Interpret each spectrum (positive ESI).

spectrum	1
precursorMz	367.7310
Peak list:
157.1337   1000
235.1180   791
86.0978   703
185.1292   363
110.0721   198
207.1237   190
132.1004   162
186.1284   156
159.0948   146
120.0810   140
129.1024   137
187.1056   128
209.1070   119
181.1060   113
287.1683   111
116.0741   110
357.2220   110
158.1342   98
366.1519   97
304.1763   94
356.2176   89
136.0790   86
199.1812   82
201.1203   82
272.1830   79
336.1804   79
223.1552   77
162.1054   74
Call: Small ions: 157.1337 C8H17N2O+, 129.1024 C6H13N2O+, 120.0810 C8H10N+. No formula scored well. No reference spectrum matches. RT 3.4 min.

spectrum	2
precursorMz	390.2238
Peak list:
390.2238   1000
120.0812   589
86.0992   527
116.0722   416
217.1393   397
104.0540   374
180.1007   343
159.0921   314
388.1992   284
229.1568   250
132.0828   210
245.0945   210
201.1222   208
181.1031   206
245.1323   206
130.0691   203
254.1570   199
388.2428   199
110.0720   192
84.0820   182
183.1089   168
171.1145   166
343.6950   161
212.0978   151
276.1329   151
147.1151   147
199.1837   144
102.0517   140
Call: Small ions: 159.0921 C10H11N2+, 120.0812 C8H10N+. Often a marker: 159.0921 (tryptophan immonium), 120.0812 (phenylalanine immonium); isomers are possible. No formula scored well. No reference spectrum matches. RT 3.4 min.

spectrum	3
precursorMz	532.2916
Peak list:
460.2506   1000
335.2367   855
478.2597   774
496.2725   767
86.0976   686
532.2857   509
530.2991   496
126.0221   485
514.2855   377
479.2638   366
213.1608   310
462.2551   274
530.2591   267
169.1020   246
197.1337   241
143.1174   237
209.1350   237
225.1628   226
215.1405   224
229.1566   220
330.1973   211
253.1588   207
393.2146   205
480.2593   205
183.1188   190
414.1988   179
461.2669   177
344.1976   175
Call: Precursor loses 2 H2O to 496.2725, 3 H2O to 478.2597. Small ions: 169.1020 C13H13+. No formula scored well. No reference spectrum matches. RT 3.5 min.

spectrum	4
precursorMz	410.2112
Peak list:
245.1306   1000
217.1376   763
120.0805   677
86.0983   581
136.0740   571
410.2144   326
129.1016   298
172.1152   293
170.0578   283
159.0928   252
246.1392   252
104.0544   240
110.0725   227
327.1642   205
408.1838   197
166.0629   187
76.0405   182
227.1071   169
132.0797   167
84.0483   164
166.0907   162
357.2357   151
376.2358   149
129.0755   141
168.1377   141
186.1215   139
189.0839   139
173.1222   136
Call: Tentative composition C20H32N3O4S+. Confidence 0.64. RT 3.5 min.
Peak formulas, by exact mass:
m/z 120.0805 C8H10N+
m/z 129.1016 C6H13N2O+
m/z 166.0629 C9H10O3+•
m/z 166.0907 C6H16NO2S+
m/z 168.1377 C10H18NO+
m/z 170.0578 C8H10O4+•
m/z 172.1152 C9H18NS+
m/z 217.1376 C10H21N2OS+ loss of C10H11NO3
m/z 327.1642 C17H27O4S+ loss of C3H5N3
m/z 410.2144 C20H32N3O4S+ (precursor)
Structure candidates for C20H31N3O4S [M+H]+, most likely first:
0.30 Met-Leu-Phe acetate salt, CSCCC(N)C(=O)NC(CC(C)C)C(=O)NC(Cc1ccccc1)C(=O)O
0.12 Leu-Met-Phe, CSCCC(NC(=O)C(N)CC(C)C)C(=O)NC(Cc1ccccc1)C(=O)O
0.04 Met-Ile-Phe, CCC(C)C(NC(=O)C(N)CCSC)C(=O)NC(Cc1ccccc1)C(=O)O
0.04 Ile-Met-Phe, CCC(C)C(N)C(=O)NC(CCSC)C(=O)NC(Cc1ccccc1)C(=O)O
0.50 none of these

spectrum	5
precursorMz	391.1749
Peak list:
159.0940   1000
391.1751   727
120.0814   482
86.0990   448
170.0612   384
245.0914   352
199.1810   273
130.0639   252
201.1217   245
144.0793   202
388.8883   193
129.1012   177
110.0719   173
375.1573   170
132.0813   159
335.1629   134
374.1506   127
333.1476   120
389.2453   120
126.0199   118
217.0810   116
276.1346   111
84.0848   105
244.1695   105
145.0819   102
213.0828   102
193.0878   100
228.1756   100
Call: Composition C22H23N4O3+; not identified further. RT 3.5 min.

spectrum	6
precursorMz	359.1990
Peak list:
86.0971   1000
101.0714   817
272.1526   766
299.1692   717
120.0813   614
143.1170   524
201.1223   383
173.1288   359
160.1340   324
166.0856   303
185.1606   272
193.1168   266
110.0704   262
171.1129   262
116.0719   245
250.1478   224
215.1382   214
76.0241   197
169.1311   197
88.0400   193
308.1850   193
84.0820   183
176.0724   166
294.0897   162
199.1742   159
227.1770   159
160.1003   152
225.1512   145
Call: Tentative composition C17H31N2O4S+. Another ion of the same compound would help confirm this. Confidence 0.57. RT 3.6 min.
Peak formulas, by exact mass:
m/z 86.0971 C5H12N+
m/z 88.0400 C3H6NO2+
m/z 101.0714 C4H9N2O+
m/z 120.0813 C8H10N+
m/z 143.1170 C7H15N2O+
m/z 160.1003 C10H12N2+•
m/z 160.1340 C8H18NO2+ loss of C9H13NO2S
m/z 166.0856 C9H12NO2+ loss of C8H19NO2S
m/z 171.1129 C8H15N2O2+ loss of C9H16O2S
m/z 173.1288 C8H17N2O2+ loss of C9H14O2S
m/z 215.1382 C10H19N2O3+ loss of C7H12OS
m/z 225.1512 C16H19N+•
m/z 250.1478 C11H24NO3S+ loss of C6H7NO
m/z 299.1692 C16H27O3S+ loss of CH4N2O
m/z 308.1850 C17H26NO4+ loss of H5NS

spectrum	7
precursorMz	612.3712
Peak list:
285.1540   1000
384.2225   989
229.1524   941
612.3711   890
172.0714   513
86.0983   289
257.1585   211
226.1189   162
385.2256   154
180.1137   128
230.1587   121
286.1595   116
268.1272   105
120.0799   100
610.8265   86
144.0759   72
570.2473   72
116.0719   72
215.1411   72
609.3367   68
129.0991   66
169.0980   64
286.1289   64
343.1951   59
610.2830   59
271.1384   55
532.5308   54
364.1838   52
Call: Likely formula C28H49N7O8 ([M+H]+, ion C28H50N7O8+). Confidence 0.87. RT 3.6 min.
Peak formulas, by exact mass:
m/z 120.0799 C8H10N+
m/z 169.0980 C8H13N2O2+
m/z 172.0714 C6H10N3O3+
m/z 180.1137 C9H14N3O+
m/z 226.1189 C10H16N3O3+
m/z 257.1585 C9H19N7O2+•
m/z 271.1384 C10H23O8+
m/z 285.1540 C11H25O8+
m/z 364.1838 C13H26N5O7+
m/z 612.3711 C28H50N7O8+ (precursor)

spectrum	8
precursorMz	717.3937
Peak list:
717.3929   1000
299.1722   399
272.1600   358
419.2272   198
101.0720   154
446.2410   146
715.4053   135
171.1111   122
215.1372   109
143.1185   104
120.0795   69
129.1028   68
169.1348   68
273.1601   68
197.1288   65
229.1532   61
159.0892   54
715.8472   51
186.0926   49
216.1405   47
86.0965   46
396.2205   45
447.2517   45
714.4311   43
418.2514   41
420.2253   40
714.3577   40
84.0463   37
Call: Small ions: 143.1185 C7H15N2O+, 129.1028 C6H13N2O+, 86.0965 C5H12N+. No formula scored well. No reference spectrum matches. RT 3.6 min.

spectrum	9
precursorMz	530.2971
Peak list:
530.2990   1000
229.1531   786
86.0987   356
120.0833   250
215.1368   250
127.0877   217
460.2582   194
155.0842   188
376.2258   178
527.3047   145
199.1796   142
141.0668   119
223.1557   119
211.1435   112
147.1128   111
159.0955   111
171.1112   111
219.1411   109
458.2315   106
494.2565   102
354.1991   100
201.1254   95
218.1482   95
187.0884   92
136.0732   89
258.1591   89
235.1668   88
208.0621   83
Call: Likely formula C27H39N5O6 ([M+H]+, ion C27H40N5O6+). Likely class: Polypeptides. A better scan would help confirm this. Confidence 0.90. RT 3.7 min.
Peak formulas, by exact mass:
m/z 141.0668 C6H9N2O2+
m/z 147.1128 C6H15N2O2+
m/z 201.1254 C12H15N3+•
m/z 208.0621 C11H6N5+
m/z 211.1435 C11H19N2O2+
m/z 223.1557 C11H19N4O+
m/z 258.1591 C15H20N3O+
m/z 458.2315 C27H30N4O3+•
m/z 460.2582 C25H36N2O6+•
m/z 530.2990 C27H40N5O6+ (precursor)
Structure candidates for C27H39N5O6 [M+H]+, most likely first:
0.40 CCC(C)C(NC(=O)C1CCCN1C(=O)C(Cc1ccccc1)NC(=O)C1CCCN1C(=O)CN)C(=O)O
0.17 CC(C)CC(NC(=O)C1CCCN1C(=O)C(Cc1ccccc1)NC(=O)C1CCCN1C(=O)CN)C(=O)O
0.43 none of these

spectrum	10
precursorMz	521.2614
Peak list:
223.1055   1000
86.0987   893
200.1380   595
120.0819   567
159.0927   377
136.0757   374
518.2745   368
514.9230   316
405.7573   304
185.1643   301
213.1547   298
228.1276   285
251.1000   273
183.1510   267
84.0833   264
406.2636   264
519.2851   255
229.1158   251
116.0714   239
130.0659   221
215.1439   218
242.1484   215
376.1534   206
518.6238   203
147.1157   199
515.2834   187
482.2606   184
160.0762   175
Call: Small ions: 136.0757 C8H10NO+, 130.0659 C9H8N+, 116.0714 C5H10NO2+. Often a marker: 136.0757 (tyrosine immonium), 130.0659 (indole methylene); isomers are possible. No formula scored well. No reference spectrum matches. RT 3.7 min.

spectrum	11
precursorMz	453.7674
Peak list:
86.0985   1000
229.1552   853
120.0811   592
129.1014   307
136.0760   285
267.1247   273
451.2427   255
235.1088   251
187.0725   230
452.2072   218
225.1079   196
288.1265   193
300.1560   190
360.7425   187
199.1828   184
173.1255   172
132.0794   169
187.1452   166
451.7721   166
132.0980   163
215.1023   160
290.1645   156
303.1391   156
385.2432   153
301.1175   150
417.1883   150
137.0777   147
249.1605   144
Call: Small ions: 136.0760 C8H10NO+, 120.0811 C8H10N+. Often a marker: 136.0760 (tyrosine immonium), 120.0811 (phenylalanine immonium); isomers are possible. No formula scored well. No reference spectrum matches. RT 3.7 min.

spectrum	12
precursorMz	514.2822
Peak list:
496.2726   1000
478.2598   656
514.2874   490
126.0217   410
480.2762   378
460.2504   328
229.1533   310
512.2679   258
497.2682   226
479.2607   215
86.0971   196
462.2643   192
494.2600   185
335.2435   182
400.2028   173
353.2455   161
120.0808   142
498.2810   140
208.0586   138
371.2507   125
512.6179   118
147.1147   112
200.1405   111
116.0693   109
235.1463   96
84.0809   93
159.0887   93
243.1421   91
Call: Composition C26H44NO7S+; not identified further. RT 3.8 min.

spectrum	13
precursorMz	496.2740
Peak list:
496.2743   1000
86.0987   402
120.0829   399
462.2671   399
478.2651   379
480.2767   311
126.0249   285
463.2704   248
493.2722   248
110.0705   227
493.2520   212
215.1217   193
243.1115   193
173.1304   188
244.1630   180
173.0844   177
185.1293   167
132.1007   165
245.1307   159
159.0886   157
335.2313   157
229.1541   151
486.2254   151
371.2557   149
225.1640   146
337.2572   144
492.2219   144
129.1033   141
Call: Tentative composition C26H42NO6S+. Another ion of the same compound would help confirm this. RT 3.8 min.

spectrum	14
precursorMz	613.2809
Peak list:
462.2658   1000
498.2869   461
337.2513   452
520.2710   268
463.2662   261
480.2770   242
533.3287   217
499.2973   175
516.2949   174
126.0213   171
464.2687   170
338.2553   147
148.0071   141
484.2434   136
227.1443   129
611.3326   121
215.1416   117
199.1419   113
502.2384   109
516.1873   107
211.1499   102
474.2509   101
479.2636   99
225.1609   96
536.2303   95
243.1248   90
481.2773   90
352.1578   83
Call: Tentative composition C26H49N2O10S2+. Confidence 0.71. RT 3.8 min.
Peak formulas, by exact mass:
m/z 148.0071 C4H6NO3S+
m/z 225.1609 C12H21N2O2+
m/z 227.1443 C16H19O+
m/z 243.1248 C13H23S2+
m/z 474.2509 C23H40NO7S+ loss of C3H9NO3S
m/z 516.1873 C24H36O8S2+•
m/z 520.2710 C25H44O9S+•
Structure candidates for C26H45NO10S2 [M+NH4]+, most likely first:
0.42 3-Sulfocholyltaurine, CC(CCC(=O)NCCS(=O)(=O)O)C1CCC2C3C(O)CC4CC(OS(=O)(=O)O)CCC4(C)C3CC(O)C12C
0.06 CC(CCC(=O)NCCS(=O)(=O)O)C1CCC2C3C(OS(=O)(=O)O)CC4CC(O)CCC4(C)C3CC(O)C12C
0.52 none of these

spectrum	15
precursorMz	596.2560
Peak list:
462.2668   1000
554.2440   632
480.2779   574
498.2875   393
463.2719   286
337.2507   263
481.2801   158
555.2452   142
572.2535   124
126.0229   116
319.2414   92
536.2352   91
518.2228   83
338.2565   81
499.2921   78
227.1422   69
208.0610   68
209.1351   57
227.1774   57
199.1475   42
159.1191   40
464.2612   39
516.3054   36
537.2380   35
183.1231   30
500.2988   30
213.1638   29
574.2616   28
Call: [M+H]+ of C26H45NO10S2; a weak lead is 3-Sulfocholyltaurine, CC(CCC(=O)NCCS(=O)(=O)O)C1CCC2C3C(O)CC4CC(OS(=O)(=O)O)CCC4(C)C3CC(O)C12C or something close to it. Likely class: Steroids and steroid derivatives. Confidence 0.51. RT 3.9 min.
Peak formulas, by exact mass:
m/z 126.0229 C2H8NO3S+
m/z 199.1475 C15H19+
m/z 208.0610 C10H10NO4+
m/z 209.1351 C13H21S+
m/z 227.1422 C16H19O+
m/z 319.2414 C24H31+
m/z 498.2875 C26H44NO6S+ loss of H2O4S
m/z 518.2228 C24H40NO7S2+ loss of C2H6O3
m/z 536.2352 C24H42NO8S2+ loss of C2H4O2
m/z 554.2440 C24H44NO9S2+ loss of C2H2O
Structure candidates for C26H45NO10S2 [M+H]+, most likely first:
0.20 3-Sulfocholyltaurine, CC(CCC(=O)NCCS(=O)(=O)O)C1CCC2C3C(O)CC4CC(OS(=O)(=O)O)CCC4(C)C3CC(O)C12C
0.80 none of these

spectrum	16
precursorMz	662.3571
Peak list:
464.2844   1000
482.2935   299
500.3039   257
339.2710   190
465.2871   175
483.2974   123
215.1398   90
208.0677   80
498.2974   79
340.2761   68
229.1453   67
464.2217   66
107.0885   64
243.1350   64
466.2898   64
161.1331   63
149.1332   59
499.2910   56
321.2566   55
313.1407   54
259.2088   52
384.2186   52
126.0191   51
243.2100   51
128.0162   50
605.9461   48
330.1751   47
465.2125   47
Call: Likely formula C32H55NO11S ([M+H]+, ion C32H56NO11S+). Likely class: Steroids and steroid derivatives. Confidence 0.74. RT 4.0 min.
Peak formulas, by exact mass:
m/z 126.0191 C5H4NO3+
m/z 128.0162 C5H6NOS+
m/z 149.1332 C11H17+
m/z 161.1331 C12H17+
m/z 243.2100 C18H27+
m/z 259.2088 C15H31OS+
m/z 321.2566 C24H33+
m/z 339.2710 C21H39OS+
m/z 482.2935 C26H44NO5S+ loss of C6H12O6
m/z 499.2910 C26H43O9+ loss of C6H13NO2S
m/z 500.3039 C26H46NO6S+ loss of C6H10O5
Structure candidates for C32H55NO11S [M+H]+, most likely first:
0.13 CC(CCC(=O)NCCS(=O)(=O)O)C1CCC2C3C(O)CC4CC(OC5OC(CO)C(O)C(O)C5O)CCC4(C)C3CCC12C (in silico)
0.04 CC(CCC(=O)NCCS(=O)(=O)O)C1CCC2C3CCC4CC(OC5OC(CO)C(O)C(O)C5O)CCC4(C)C3CC(O)C12C (in silico)
0.83 none of these

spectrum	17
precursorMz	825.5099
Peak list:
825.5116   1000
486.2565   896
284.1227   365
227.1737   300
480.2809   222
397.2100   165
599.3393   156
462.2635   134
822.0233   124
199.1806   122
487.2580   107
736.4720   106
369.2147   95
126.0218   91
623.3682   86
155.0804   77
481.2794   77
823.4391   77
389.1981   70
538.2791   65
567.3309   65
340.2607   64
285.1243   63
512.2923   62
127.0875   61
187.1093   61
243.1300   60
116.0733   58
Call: Tentative composition C39H69N8O11+. Confidence 0.76. RT 4.1 min.
Peak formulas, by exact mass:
m/z 127.0875 C6H11N2O+
m/z 199.1806 C11H23N2O+
m/z 227.1737 C8H19N8+
m/z 243.1300 C6H19N4O6+
m/z 340.2607 C18H34N3O3+
m/z 486.2565 C21H36N5O8+
m/z 512.2923 C20H42N5O10+
m/z 599.3393 C27H47N6O9+
m/z 825.5116 C39H69N8O11+ (precursor)

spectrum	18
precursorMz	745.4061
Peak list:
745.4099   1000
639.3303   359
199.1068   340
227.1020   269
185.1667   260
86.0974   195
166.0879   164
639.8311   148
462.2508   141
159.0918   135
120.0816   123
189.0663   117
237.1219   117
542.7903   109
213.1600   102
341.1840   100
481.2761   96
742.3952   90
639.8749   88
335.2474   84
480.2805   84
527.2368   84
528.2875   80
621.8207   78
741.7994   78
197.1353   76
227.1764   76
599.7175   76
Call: Small ions: 159.0918 C10H11N2+, 120.0816 C8H10N+. Often a marker: 159.0918 (tryptophan immonium), 120.0816 (phenylalanine immonium); isomers are possible. No formula scored well. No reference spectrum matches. RT 4.1 min.

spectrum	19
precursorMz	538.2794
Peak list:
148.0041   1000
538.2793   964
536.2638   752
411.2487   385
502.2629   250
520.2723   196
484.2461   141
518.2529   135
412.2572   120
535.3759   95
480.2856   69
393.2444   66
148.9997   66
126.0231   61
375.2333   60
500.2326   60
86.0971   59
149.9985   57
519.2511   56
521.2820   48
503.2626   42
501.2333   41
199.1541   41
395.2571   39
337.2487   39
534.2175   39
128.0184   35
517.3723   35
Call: Likely Taurocholic acid, CC(CCC(=O)NCCS(=O)(=O)O)C1CCC2C3C(O)CC4CC(O)CCC4(C)C3CC(O)C12C or a close isomer (C26H45NO7S, [M+Na]+). RT 4.1 min.

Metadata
Source: Mus musculus
Instrument: maXis
Preparation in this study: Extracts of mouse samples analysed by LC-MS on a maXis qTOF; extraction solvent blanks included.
Study design: Mouse liver samples from models of steatohepatitis progressing to hepatocellular carcinoma (MUP-uPA diet model and STAM model) with different immune-deficient genotypes. Metabolomics compares genotypes against wild type.
Dataset: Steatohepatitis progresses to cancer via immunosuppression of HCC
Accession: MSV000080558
